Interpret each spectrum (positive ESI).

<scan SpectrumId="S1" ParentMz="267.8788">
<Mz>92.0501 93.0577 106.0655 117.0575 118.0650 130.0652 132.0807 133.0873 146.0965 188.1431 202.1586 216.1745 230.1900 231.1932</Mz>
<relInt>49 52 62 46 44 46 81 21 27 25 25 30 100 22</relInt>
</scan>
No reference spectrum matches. No confident formula. Retention time: 7.9 min.

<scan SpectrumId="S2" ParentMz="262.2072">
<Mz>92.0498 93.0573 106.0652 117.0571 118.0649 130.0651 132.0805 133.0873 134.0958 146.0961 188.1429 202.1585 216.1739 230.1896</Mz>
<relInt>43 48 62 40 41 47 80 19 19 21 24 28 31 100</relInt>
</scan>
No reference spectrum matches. No confident formula. Retention time: 8.2 min.

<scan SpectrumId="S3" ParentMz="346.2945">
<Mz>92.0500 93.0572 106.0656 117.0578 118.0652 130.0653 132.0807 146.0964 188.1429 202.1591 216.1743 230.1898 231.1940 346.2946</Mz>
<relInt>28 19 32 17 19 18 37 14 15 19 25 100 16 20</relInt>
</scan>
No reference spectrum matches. Candidate ion formulas, none certain: C19H40NO4+ (score 0.43, explains 64%). Fragments with one fitting formula: 130.0653 C9H8N+, 118.0652 C8H8N+, 106.0656 C7H8N+. Retention time: 7.9 min.

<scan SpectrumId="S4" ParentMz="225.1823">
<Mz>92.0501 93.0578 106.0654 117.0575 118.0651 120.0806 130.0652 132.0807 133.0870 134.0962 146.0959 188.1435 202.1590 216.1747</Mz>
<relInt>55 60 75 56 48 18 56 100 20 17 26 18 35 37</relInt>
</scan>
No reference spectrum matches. No confident formula. Retention time: 8.2 min.

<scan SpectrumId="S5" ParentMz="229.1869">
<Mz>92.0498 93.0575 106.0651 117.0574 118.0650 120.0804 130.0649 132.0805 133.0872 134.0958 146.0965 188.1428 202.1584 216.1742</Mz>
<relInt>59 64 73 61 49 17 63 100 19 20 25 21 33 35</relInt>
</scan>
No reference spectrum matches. No confident formula. Retention time: 7.9 min.

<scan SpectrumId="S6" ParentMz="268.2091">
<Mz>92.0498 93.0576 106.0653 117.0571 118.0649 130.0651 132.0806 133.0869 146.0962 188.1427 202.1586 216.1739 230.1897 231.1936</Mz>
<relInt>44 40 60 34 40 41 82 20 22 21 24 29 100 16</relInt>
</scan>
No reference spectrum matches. No confident formula. Retention time: 7.9 min.

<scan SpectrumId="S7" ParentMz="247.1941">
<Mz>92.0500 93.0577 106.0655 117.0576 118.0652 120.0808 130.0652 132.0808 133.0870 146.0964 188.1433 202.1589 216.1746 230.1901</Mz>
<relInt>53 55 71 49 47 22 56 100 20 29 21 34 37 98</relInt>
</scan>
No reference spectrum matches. No confident formula. Fragments with one fitting formula: 92.0500 C6H6N+. Retention time: 8.1 min.

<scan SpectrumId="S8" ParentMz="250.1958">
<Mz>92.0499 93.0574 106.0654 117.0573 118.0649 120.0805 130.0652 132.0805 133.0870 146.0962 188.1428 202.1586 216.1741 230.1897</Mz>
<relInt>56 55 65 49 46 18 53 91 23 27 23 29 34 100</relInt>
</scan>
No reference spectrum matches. No confident formula. Retention time: 7.9 min.

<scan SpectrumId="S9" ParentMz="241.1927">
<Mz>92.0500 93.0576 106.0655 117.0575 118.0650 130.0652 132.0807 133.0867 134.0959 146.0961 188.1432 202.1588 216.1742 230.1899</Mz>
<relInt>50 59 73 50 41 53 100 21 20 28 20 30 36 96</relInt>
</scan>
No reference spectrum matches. No confident formula. Retention time: 8.2 min.

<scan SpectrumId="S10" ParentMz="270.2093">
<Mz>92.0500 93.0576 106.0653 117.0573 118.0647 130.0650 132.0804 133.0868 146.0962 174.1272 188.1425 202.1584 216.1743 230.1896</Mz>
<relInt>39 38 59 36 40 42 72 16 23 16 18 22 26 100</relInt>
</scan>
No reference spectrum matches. No confident formula. Retention time: 8.2 min.

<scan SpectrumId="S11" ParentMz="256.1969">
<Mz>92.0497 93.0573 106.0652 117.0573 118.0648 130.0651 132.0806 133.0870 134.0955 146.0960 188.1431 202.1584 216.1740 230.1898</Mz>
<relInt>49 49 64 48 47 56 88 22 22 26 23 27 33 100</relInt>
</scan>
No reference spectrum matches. No confident formula. Retention time: 8.0 min.

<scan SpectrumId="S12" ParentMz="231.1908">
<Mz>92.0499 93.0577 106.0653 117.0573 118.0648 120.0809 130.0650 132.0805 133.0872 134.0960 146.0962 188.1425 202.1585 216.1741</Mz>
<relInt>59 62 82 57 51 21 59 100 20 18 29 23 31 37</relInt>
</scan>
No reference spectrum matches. No confident formula. Retention time: 7.8 min.

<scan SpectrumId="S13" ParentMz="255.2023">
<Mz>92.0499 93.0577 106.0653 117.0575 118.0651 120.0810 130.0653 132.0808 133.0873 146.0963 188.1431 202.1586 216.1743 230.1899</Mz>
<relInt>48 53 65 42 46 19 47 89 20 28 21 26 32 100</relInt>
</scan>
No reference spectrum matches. No confident formula. Retention time: 8.1 min.

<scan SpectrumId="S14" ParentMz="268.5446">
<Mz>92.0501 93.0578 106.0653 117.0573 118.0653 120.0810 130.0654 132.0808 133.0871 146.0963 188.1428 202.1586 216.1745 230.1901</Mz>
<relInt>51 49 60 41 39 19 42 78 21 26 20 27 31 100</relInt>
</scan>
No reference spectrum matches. No confident formula. Retention time: 8.2 min.

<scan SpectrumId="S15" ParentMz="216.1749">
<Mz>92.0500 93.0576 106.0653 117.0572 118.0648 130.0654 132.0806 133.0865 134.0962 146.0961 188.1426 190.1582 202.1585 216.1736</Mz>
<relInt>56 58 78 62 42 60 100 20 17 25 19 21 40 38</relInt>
<assignment>"C6H6N+" "C6H7N+•" "C7H8N+" "C8H7N+•" "C8H8N+" "C9H8N+" "" "" "" "" "" "" "" ""</assignment>
</scan>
C15H22N+; most likely C15H21N as [M+H]+. No structure assigned. Estimated probability 0.82. Retention time: 8.2 min.

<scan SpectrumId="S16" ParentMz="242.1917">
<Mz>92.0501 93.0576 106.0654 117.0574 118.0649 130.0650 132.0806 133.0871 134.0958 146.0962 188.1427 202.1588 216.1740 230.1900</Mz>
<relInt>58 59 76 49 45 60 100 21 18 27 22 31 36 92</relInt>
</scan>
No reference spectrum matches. No confident formula. Fragments with one fitting formula: 130.0650 C9H8N+, 118.0649 C8H8N+, 106.0654 C7H8N+. Retention time: 8.0 min.

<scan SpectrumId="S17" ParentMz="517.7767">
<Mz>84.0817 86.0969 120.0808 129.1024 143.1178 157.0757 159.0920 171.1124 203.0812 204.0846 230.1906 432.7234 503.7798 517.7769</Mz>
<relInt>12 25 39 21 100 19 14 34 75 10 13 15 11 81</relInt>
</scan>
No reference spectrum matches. No confident formula. Fragments with one fitting formula: 171.1124 C8H15N2O2+, 159.0920 C10H11N2+, 157.0757 C10H9N2+, 143.1178 C7H15N2O+, 129.1024 C6H13N2O+, 86.0969 C5H12N+. Retention time: 8.2 min.

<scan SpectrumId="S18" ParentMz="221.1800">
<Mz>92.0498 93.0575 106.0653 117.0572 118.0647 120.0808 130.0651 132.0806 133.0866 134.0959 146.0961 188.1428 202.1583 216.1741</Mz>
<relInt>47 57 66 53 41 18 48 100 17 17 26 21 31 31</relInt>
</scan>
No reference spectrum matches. No confident formula. Retention time: 8.2 min.

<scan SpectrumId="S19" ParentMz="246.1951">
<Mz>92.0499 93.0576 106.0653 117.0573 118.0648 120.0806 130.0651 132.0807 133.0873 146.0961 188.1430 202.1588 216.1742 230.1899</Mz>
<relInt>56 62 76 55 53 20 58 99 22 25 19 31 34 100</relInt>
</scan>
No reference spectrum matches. No confident formula. Fragments with one fitting formula: 130.0651 C9H8N+, 118.0648 C8H8N+, 106.0653 C7H8N+, 92.0499 C6H6N+. Retention time: 8.1 min.

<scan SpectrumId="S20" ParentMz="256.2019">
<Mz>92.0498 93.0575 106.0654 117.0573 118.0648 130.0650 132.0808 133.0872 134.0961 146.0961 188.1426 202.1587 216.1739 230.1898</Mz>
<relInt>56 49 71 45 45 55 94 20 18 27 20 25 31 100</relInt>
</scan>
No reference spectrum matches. No confident formula. Fragments with one fitting formula: 106.0654 C7H8N+. Retention time: 8.1 min.

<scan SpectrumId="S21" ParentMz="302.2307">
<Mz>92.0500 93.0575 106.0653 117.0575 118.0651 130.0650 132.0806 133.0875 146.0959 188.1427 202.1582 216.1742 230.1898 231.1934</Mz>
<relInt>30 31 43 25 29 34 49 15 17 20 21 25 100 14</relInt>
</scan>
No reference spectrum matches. No confident formula. Retention time: 7.8 min.

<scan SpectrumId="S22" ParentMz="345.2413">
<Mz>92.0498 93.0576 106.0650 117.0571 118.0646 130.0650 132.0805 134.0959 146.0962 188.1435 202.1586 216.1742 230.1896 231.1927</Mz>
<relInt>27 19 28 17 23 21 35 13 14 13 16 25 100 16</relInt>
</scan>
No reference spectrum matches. No confident formula. Fragments with one fitting formula: 130.0650 C9H8N+, 118.0646 C8H8N+, 106.0650 C7H8N+, 92.0498 C6H6N+. Retention time: 8.0 min.

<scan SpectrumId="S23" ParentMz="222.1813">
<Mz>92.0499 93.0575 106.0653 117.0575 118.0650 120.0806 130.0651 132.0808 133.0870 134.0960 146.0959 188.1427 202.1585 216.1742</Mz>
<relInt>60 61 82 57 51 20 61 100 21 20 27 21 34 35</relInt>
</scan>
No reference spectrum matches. No confident formula. Retention time: 8.1 min.

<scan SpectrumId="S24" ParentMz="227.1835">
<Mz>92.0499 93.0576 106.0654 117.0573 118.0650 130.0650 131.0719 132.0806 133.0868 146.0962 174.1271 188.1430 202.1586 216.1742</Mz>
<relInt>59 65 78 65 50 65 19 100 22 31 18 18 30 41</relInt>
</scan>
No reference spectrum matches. No confident formula. Retention time: 8.0 min.

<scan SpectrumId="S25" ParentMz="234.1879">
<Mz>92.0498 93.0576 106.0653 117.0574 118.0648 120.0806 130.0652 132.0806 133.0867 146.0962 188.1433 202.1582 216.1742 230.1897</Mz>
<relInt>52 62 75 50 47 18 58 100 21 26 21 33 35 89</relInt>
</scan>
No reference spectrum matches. No confident formula. Retention time: 8.0 min.

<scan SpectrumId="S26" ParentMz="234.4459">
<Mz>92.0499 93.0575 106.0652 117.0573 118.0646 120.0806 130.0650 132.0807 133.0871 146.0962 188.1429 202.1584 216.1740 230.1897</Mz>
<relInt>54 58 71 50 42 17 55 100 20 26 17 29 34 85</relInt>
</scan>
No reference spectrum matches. No confident formula. Retention time: 7.9 min.

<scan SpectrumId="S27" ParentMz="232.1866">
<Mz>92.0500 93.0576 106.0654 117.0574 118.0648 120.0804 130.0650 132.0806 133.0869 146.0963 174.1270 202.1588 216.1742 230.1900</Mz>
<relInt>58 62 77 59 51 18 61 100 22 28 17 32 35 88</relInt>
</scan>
Best ion formula, uncertain: C16H24N+. What was isolated is the M+2 isotope of that ion. Estimated probability 0.68. Retention time: 8.0 min.

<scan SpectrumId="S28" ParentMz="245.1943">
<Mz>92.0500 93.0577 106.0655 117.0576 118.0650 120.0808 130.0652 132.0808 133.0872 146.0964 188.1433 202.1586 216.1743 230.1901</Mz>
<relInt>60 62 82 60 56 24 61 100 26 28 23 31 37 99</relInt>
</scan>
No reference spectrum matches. No confident formula. Retention time: 8.2 min.

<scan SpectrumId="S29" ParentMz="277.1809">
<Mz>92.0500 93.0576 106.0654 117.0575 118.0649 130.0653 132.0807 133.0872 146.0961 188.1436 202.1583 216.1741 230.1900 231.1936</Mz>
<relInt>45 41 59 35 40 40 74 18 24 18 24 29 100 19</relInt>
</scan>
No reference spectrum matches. No confident formula. Retention time: 8.0 min.

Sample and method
Sample origin: Lamellodysidea (sponge)
Extract: dichloromethane-methanol (1:1)
Setting: Solomon Islands
Material: frozen sponge tissue
Method: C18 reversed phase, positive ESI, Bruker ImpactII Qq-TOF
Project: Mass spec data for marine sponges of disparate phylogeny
